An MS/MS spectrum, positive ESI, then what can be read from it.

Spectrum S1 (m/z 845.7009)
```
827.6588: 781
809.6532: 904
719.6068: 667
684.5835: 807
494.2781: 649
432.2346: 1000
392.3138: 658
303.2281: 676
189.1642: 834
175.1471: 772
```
Best ion formula, uncertain: C56H93O5+. Retention time: 3.1 min.

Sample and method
Species: Cyanobacteria
Acquired on: maXis
Preparation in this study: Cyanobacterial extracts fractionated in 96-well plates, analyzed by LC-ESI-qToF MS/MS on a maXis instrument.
Sample metadata: method: LC-ESI-qToF MS/MS, maXis
Data set: Cyanobacteria
